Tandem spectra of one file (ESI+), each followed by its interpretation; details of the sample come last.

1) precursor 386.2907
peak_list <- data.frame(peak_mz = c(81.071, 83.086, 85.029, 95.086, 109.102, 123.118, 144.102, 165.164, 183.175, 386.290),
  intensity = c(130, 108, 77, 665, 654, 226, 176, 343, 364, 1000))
Ion C21H40NO5+, likely [M+H]+ of C21H39NO5; structure open. Elutes at 5.4 min.
Assigned peaks: 81.071 = C6H9+ | 83.086 = C6H11+ | 85.029 = C4H5O2+ | 95.086 = C7H11+ | 109.102 = C8H13+ | 123.118 = C9H15+ | 144.102 = C7H14NO2+ | 165.164 = C12H21+ | 183.175 = C12H23O+ | 386.290 = C21H40NO5+ precursor

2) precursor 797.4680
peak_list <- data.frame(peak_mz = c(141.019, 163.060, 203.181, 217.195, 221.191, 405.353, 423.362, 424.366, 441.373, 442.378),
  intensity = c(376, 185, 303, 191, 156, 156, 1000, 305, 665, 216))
Tentatively Soyasaponin III, CC1(C)CC(O)C2(C)CCC3(C)C(=CCC4C5(C)CCC(OC6OC(C(=O)O)C(O)C(O)C6OC6OC(CO)C(O)C(O)C6O)C(C)(CO)C5CCC43C)C2C1 or a related isomer (C42H68O14, [M+H]+). Elutes at 5.5 min.
Assigned peaks: 141.019 = C6H5O4+ | 163.060 = C6H11O5+ | 203.181 = C15H23+ | 217.195 = C16H25+ | 221.191 = C15H25O+ | 405.353 = C30H45+ | 423.362 = C30H47O+ | 441.373 = C30H49O2+
Structure candidates for C42H68O14 [M+H]+, most likely first: Soyasaponin III, CC1(C)CC(O)C2(C)CCC3(C)C(=CCC4C5(C)CCC(OC6OC(C(=O)O)C(O)C(O)C6OC6OC(CO)C(O)C(O)C6O)C(C)(CO)C5CCC43C)C2C1: 69% | CC1(C)CC2C3=CCC4C5(C)CCC(OC6OC(C(=O)O)C(O)C(O)C6OC6OC(CO)C(O)C(O)C6O)C(C)(CO)C5CCC4(C)C3(C)CCC2(C)CC1O: 7% | none of these: 24%

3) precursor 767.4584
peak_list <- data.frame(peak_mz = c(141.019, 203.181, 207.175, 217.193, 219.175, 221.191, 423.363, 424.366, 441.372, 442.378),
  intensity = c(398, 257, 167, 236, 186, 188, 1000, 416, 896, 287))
[M+H]+ of C41H66O13; probably Soyasaponin IV, CC1(C)CC(O)C2(C)CCC3(C)C(=CCC4C5(C)CCC(OC6OC(C(=O)O)C(O)C(O)C6OC6OCC(O)C(O)C6O)C(C)(CO)C5CCC43C)C2C1 or a near isomer. Elutes at 5.6 min.
Assigned peaks: 141.019 = C6H5O4+ | 203.181 = C15H23+ | 207.175 = C14H23O+ | 219.175 = C15H23O+ | 221.191 = C15H25O+ | 423.363 = C30H47O+ | 441.372 = C30H49O2+
Structure candidates for C41H66O13 [M+H]+, most likely first: Soyasaponin IV, CC1(C)CC(O)C2(C)CCC3(C)C(=CCC4C5(C)CCC(OC6OC(C(=O)O)C(O)C(O)C6OC6OCC(O)C(O)C6O)C(C)(CO)C5CCC43C)C2C1: 31% | CC1(C)CC(O)C2(C)CCC3(C)C(=CCC4C5(C)CCC(OC6OC(C(=O)O)C(O)C(O)C6OC6OC(CO)C(O)C6O)C(C)(CO)C5CCC43C)C2C1: 5% | none of these: 64%

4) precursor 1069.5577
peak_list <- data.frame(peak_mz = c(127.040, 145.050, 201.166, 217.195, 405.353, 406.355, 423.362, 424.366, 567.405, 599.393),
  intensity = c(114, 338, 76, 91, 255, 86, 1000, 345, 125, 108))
[M+H]+ of C54H84O21; probably Soyasaponin bg, CC1=C(O)C(=O)CC(OC2CC(C)(C)CC3C4=CCC5C6(C)CCC(OC7OC(C(=O)O)C(O)C(O)C7OC7OC(CO)C(O)C(O)C7OC7OC(C)C(O)C(O)C7O)C(C)(CO)C6CCC5(C)C4(C)CCC23C)O1 or a near isomer. Elutes at 5.7 min.
Assigned peaks: 127.040 = C6H7O3+ | 145.050 = C6H9O4+ | 405.353 = C30H45+ | 423.362 = C30H47O+
Structure candidates for C54H84O21 [M+H]+, most likely first: Soyasaponin bg, CC1=C(O)C(=O)CC(OC2CC(C)(C)CC3C4=CCC5C6(C)CCC(OC7OC(C(=O)O)C(O)C(O)C7OC7OC(CO)C(O)C(O)C7OC7OC(C)C(O)C(O)C7O)C(C)(CO)C6CCC5(C)C4(C)CCC23C)O1: 72% | none of these: 28%

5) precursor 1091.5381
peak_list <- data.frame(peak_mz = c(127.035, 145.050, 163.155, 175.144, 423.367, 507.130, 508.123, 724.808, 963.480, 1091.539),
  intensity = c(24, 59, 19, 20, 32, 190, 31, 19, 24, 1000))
Tentatively Soyasaponin bg, CC1=C(O)C(=O)CC(OC2CC(C)(C)CC3C4=CCC5C6(C)CCC(OC7OC(C(=O)O)C(O)C(O)C7OC7OC(CO)C(O)C(O)C7OC7OC(C)C(O)C(O)C7O)C(C)(CO)C6CCC5(C)C4(C)CCC23C)O1 or a related isomer (C54H84O21, [M+Na]+). Likely class: Prenol lipids. This scan alone may not settle the call. Elutes at 5.7 min.
Assigned peaks: 145.050 = C6H9O4+ | 1091.539 = C54H84NaO21+ precursor
Structure candidates for C54H84O21 [M+Na]+, most likely first: Soyasaponin bg, CC1=C(O)C(=O)CC(OC2CC(C)(C)CC3C4=CCC5C6(C)CCC(OC7OC(C(=O)O)C(O)C(O)C7OC7OC(CO)C(O)C(O)C7OC7OC(C)C(O)C(O)C7O)C(C)(CO)C6CCC5(C)C4(C)CCC23C)O1: 68% | none of these: 32%

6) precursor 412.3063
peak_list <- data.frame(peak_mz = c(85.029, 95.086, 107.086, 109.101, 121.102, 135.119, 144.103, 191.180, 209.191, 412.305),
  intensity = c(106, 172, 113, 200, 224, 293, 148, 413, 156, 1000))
A weak lead: CAR 16:2;O, C23H41NO5, [M+H]+. Elutes at 5.8 min.
Assigned peaks: 85.029 = C4H5O2+ | 95.086 = C7H11+ | 107.086 = C8H11+ | 109.101 = C8H13+ | 121.102 = C9H13+ | 144.103 = C7H14NO2+ | 191.180 = C14H23+ | 209.191 = C14H25O+ | 412.305 = C23H42NO5+ precursor

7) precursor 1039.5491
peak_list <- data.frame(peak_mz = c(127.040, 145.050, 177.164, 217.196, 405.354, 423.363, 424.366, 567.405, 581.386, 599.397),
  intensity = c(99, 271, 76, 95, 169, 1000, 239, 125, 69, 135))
[M+H]+ of C53H82O20; probably 3-Rha(1-2)Ara(1-2)GluA-22-DDMP Soyasaponenol B (NMR), CC1=C(O)C(=O)CC(OC2CC(C)(C)CC3C4=CCC5C6(C)CCC(OC7OC(C(=O)O)C(O)C(O)C7OC7OCC(O)C(O)C7OC7OC(C)C(O)C(O)C7O)C(C)(CO)C6CCC5(C)C4(C)CCC23C)O1 or a near isomer. Likely class: Organooxygen compounds. Elutes at 5.8 min.
Assigned peaks: 127.040 = C6H7O3+ | 145.050 = C6H9O4+ | 177.164 = C13H21+ | 217.196 = C16H25+ | 405.354 = C30H45+ | 423.363 = C30H47O+ | 581.386 = C36H53O6+ | 599.397 = C36H55O7+
Structure candidates for C53H82O20 [M+H]+, most likely first: 3-Rha(1-2)Ara(1-2)GluA-22-DDMP Soyasaponenol B (NMR), CC1=C(O)C(=O)CC(OC2CC(C)(C)CC3C4=CCC5C6(C)CCC(OC7OC(C(=O)O)C(O)C(O)C7OC7OCC(O)C(O)C7OC7OC(C)C(O)C(O)C7O)C(C)(CO)C6CCC5(C)C4(C)CCC23C)O1: 80% | none of these: 20%

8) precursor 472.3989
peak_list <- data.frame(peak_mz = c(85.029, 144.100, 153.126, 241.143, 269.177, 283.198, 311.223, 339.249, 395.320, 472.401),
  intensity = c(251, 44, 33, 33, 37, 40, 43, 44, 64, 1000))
Ion formula probably C27H54NO5+. This scan alone may not settle the call. Elutes at 6.0 min.

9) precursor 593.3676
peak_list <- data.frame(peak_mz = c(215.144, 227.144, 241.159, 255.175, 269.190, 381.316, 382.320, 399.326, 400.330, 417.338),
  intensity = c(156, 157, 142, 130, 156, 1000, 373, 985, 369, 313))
Ion C33H53O9+, likely [M+H]+ of C33H52O9; structure open. Elutes at 6.0 min.
Assigned peaks: 215.144 = C15H19O+ | 227.144 = C16H19O+ | 241.159 = C17H21O+ | 255.175 = C18H23O+ | 269.190 = C19H25O+ | 381.316 = C27H41O+ | 399.326 = C27H43O2+ | 417.338 = C27H45O3+

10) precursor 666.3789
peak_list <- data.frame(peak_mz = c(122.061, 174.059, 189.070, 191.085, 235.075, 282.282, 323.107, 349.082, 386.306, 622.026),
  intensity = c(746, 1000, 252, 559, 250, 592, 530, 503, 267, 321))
Ion formula probably C34H56N3O8S+. Elutes at 6.3 min.
Assigned peaks: 122.061 = C7H8NO+ | 174.059 = C7H12NO2S+ | 191.085 = C7H15N2O2S+ | 282.282 = C18H36NO+ | 386.306 = C25H40NO2+

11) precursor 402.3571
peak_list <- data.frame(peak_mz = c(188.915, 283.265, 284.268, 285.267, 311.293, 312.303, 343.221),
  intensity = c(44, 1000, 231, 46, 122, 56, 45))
Tentatively 2-hexadecanoyloxyethyl-bis(2-hydroxyethyl)-methylazanium, CCCCCCCCCCCCCCCC(=O)OCC[N+](C)(CCO)CCO or a related isomer (C23H48NO4, [M]+). Elutes at 6.8 min.
Assigned peaks: 283.265 = C18H35O2+
Structure candidates, most likely first: 2-hexadecanoyloxyethyl-bis(2-hydroxyethyl)-methylazanium, CCCCCCCCCCCCCCCC(=O)OCC[N+](C)(CCO)CCO as [M]+: 69% | 2-[2-[2-(methylamino)ethoxy]ethoxy]ethyl hexadecanoate, CCCCCCCCCCCCCCCC(=O)OCCOCCOCCNC as [M+H]+: 3% | none of these: 28%

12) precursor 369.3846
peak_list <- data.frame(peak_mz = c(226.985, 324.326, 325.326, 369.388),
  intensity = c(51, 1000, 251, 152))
Ion C23H49N2O+, likely [M+H]+ of C23H48N2O; structure open. Elutes at 7.3 min.
Assigned peaks: 324.326 = C21H42NO+ | 369.388 = C23H49N2O+ precursor
Structure candidates for C23H48N2O [M+H]+, most likely first: Stearamidopropyl dimethylamine, CCCCCCCCCCCCCCCCCC(=O)NCCCN(C)C: 30% | N-[3-(dimethylamino)propyl]-16-methylheptadecanamide, CC(C)CCCCCCCCCCCCCCC(=O)NCCCN(C)C: 29% | N-[1-(dimethylamino)propan-2-yl]octadecanamide, CCCCCCCCCCCCCCCCCC(=O)NC(C)CN(C)C: 9% | none of these: 32%

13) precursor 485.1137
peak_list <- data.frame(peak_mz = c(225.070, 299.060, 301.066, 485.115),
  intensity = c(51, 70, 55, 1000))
Likely siloxane background ion. This scan alone may not settle the call. Elutes at 7.8 min.

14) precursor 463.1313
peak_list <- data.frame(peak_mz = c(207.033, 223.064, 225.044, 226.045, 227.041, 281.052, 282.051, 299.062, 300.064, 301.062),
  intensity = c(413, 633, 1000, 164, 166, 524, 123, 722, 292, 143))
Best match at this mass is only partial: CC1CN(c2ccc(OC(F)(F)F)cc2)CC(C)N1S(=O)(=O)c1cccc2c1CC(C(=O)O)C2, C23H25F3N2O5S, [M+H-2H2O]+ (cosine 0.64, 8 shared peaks). Elutes at 7.8 min.

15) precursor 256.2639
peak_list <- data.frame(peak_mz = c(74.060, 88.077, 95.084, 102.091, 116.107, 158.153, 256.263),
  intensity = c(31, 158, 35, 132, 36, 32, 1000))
Ion formula C16H34NO+; adduct and structure open. This scan alone may not settle the call. Elutes at 7.9 min.

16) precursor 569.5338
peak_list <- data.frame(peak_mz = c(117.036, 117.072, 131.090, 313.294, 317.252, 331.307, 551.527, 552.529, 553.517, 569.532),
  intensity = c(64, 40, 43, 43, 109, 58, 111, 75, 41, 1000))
Likely inorganic or metal-containing ion. This scan alone may not settle the call. Elutes at 8.5 min.

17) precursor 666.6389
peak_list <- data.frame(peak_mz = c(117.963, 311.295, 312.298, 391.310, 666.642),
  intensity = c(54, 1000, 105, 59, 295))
Ion formula probably C42H84NO4+. Elutes at 8.8 min.
Assigned peaks: 311.295 = C20H39O2+ | 666.642 = C42H84NO4+ precursor
Structure candidates for C42H84NO4 [M]+, most likely first: dimethylbis[2-(octadecanoyloxy)ethyl]azanium, CCCCCCCCCCCCCCCCCC(=O)OCC[N+](C)(C)CCOC(=O)CCCCCCCCCCCCCCCCC: 18% | none of these: 82%

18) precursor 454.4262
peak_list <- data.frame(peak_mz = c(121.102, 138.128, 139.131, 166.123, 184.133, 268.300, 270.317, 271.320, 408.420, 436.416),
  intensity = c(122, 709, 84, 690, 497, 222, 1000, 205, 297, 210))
Tentatively 10-(octadecylamino)-10-oxodecanoic acid, CCCCCCCCCCCCCCCCCCNC(=O)CCCCCCCCC(=O)O or a related isomer (C28H55NO3, [M+H]+). Likely class: Fatty Acyls. Elutes at 9.3 min.
Assigned peaks: 121.102 = C9H13+ | 138.128 = C9H16N+ | 166.123 = C10H16NO+ | 184.133 = C10H18NO2+ | 268.300 = C18H38N+ | 270.317 = C18H40N+ | 408.420 = C27H54NO+ | 436.416 = C28H54NO2+
Structure candidates for C28H55NO3 [M+H]+, most likely first: 10-(octadecylamino)-10-oxodecanoic acid, CCCCCCCCCCCCCCCCCCNC(=O)CCCCCCCCC(=O)O: 69% | none of these: 31%

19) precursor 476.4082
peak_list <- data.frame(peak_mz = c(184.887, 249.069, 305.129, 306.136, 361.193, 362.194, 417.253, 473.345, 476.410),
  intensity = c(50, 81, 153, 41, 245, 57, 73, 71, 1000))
Ion formula C28H55NNaO3+; adduct and structure open. Another ion of the same compound would help confirm this. Elutes at 9.3 min.

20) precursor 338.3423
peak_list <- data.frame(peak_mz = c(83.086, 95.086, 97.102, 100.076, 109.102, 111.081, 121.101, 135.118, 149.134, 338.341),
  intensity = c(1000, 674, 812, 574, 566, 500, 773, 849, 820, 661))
Ion C22H44NO+, likely [M+H]+ of C22H43NO; structure open. Likely class: Fatty Acyls. Elutes at 9.3 min.
Assigned peaks: 83.086 = C6H11+ | 95.086 = C7H11+ | 97.102 = C7H13+ | 100.076 = C5H10NO+ | 109.102 = C8H13+ | 111.081 = C7H11O+ | 121.101 = C9H13+ | 135.118 = C10H15+ | 149.134 = C11H17+ | 338.341 = C22H44NO+ precursor

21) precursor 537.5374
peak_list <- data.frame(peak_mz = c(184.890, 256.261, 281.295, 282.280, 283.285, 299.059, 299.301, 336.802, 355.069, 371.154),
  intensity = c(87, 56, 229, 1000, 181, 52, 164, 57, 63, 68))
[M+H]+ of C34H68N2O2; probably N-[2-(hexadecanoylamino)ethyl]hexadecanamide, CCCCCCCCCCCCCCCC(=O)NCCNC(=O)CCCCCCCCCCCCCCC or a near isomer. Likely class: Fatty Acyls. Elutes at 9.5 min.
Assigned peaks: 281.295 = C18H37N2+ | 282.280 = C18H36NO+
Structure candidates for C34H68N2O2 [M+H]+, most likely first: N-[2-(hexadecanoylamino)ethyl]hexadecanamide, CCCCCCCCCCCCCCCC(=O)NCCNC(=O)CCCCCCCCCCCCCCC: 70% | none of these: 30%

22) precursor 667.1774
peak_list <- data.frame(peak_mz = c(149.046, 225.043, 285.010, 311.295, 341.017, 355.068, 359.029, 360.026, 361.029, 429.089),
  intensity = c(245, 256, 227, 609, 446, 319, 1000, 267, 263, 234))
Likely siloxane background ion. Elutes at 9.5 min.

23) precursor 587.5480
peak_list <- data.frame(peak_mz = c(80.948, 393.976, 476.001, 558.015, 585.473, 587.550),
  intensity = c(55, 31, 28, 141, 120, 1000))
Ion formula C36H72N2NaO2+; adduct and structure open. Another ion of the same compound would help confirm this. Elutes at 9.9 min.

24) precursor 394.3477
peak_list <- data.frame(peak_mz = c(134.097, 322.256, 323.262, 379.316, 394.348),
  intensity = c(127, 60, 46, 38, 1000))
[M+H]+ of C28H43N; best candidate, uncertain: DODPA, CC(C)(C)CC(C)(C)c1ccc(Nc2ccc(C(C)(C)CC(C)(C)C)cc2)cc1. Likely class: Benzene and substituted derivatives. Elutes at 10.0 min.
Assigned peaks: 134.097 = C9H12N+ | 322.256 = C23H32N+ | 323.262 = C23H33N+• | 394.348 = C28H44N+ precursor
Structure candidates for C28H43N [M+H]+, most likely first: DODPA, CC(C)(C)CC(C)(C)c1ccc(Nc2ccc(C(C)(C)CC(C)(C)C)cc2)cc1: 53% | CCCCCC(C)(C)c1ccc(Nc2ccc(C(C)(C)CCCCC)cc2)cc1: 11% | CCCC(C)C(C)(C)c1ccc(Nc2ccc(C(C)(C)C(C)CCC)cc2)cc1: 3% | none of these: 33%

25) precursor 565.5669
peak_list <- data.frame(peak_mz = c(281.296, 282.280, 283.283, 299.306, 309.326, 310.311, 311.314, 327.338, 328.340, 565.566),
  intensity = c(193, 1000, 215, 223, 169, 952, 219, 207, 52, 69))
[M+H]+ of C36H72N2O2; probably N-[2-(hexadecanoylamino)ethyl]octadecanamide, CCCCCCCCCCCCCCCCCC(=O)NCCNC(=O)CCCCCCCCCCCCCCC or a near isomer. Likely class: Fatty Acyls. Elutes at 10.0 min.
Assigned peaks: 281.296 = C18H37N2+ | 282.280 = C18H36NO+ | 299.306 = C18H39N2O+ | 309.326 = C20H41N2+ | 310.311 = C20H40NO+ | 327.338 = C20H43N2O+ | 565.566 = C36H73N2O2+ precursor
Structure candidates for C36H72N2O2 [M+H]+, most likely first: N-[2-(hexadecanoylamino)ethyl]octadecanamide, CCCCCCCCCCCCCCCCCC(=O)NCCNC(=O)CCCCCCCCCCCCCCC: 73% | none of these: 27%

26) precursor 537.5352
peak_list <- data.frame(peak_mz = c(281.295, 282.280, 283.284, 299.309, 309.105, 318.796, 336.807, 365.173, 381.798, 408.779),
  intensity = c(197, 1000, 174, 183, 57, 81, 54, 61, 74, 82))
Tentatively N-[2-(hexadecanoylamino)ethyl]hexadecanamide, CCCCCCCCCCCCCCCC(=O)NCCNC(=O)CCCCCCCCCCCCCCC or a related isomer (C34H68N2O2, [M+H]+). Likely class: Fatty Acyls. Elutes at 10.1 min.
Assigned peaks: 281.295 = C18H37N2+ | 282.280 = C18H36NO+
Structure candidates for C34H68N2O2 [M+H]+, most likely first: N-[2-(hexadecanoylamino)ethyl]hexadecanamide, CCCCCCCCCCCCCCCC(=O)NCCNC(=O)CCCCCCCCCCCCCCC: 64% | none of these: 36%

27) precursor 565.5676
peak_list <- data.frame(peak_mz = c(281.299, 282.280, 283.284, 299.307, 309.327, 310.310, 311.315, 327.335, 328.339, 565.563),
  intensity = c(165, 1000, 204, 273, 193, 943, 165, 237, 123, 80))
[M+H]+ of C36H72N2O2; probably N-[2-(hexadecanoylamino)ethyl]octadecanamide, CCCCCCCCCCCCCCCCCC(=O)NCCNC(=O)CCCCCCCCCCCCCCC or a near isomer. Likely class: Fatty Acyls. Elutes at 10.6 min.
Assigned peaks: 282.280 = C18H36NO+ | 299.307 = C18H39N2O+ | 309.327 = C20H41N2+ | 310.310 = C20H40NO+ | 565.563 = C36H73N2O2+ precursor
Structure candidates for C36H72N2O2 [M+H]+, most likely first: N-[2-(hexadecanoylamino)ethyl]octadecanamide, CCCCCCCCCCCCCCCCCC(=O)NCCNC(=O)CCCCCCCCCCCCCCC: 73% | none of these: 27%

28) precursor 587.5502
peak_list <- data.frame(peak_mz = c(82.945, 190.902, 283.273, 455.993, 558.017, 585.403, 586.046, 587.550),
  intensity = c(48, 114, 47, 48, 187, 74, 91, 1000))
Ion formula C36H72N2NaO2+; adduct and structure open. Another ion of the same compound would help confirm this. Elutes at 10.6 min.

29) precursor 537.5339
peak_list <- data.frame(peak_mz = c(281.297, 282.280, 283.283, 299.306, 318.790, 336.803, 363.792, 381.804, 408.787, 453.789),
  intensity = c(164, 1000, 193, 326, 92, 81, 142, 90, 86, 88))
Tentatively N-[2-(hexadecanoylamino)ethyl]hexadecanamide, CCCCCCCCCCCCCCCC(=O)NCCNC(=O)CCCCCCCCCCCCCCC or a related isomer (C34H68N2O2, [M+H]+). Likely class: Fatty Acyls. Elutes at 10.6 min.
Assigned peaks: 281.297 = C18H37N2+ | 282.280 = C18H36NO+ | 299.306 = C18H39N2O+
Structure candidates for C34H68N2O2 [M+H]+, most likely first: N-[2-(hexadecanoylamino)ethyl]hexadecanamide, CCCCCCCCCCCCCCCC(=O)NCCNC(=O)CCCCCCCCCCCCCCC: 65% | none of these: 35%

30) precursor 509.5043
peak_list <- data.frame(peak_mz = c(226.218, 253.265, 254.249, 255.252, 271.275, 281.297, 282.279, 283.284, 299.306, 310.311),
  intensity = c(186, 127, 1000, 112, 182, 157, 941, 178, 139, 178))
Tentatively N-[2-(tetradecanoylamino)ethyl]hexadecanamide, CCCCCCCCCCCCCCCC(=O)NCCNC(=O)CCCCCCCCCCCCC or a related isomer (C32H64N2O2, [M+H]+). Likely class: Fatty Acyls. Elutes at 10.7 min.
Assigned peaks: 226.218 = C14H28NO+ | 253.265 = C16H33N2+ | 254.249 = C16H32NO+ | 271.275 = C16H35N2O+ | 281.297 = C18H37N2+ | 282.279 = C18H36NO+ | 299.306 = C18H39N2O+ | 310.311 = C20H40NO+
Structure candidates for C32H64N2O2 [M+H]+, most likely first: N-[2-(tetradecanoylamino)ethyl]hexadecanamide, CCCCCCCCCCCCCCCC(=O)NCCNC(=O)CCCCCCCCCCCCC: 50% | none of these: 50%

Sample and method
Sample origin: Acinonyx jubatus
MS platform: maXis
Material: feces
Method: C18 UHPLC, maXis Q-TOF, positive mode
Treatment: beef-only diet
Extract: 50% methanol
Project: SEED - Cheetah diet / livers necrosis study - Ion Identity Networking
Keywords: cheetah, liver, diet, food, fecal
MassIVE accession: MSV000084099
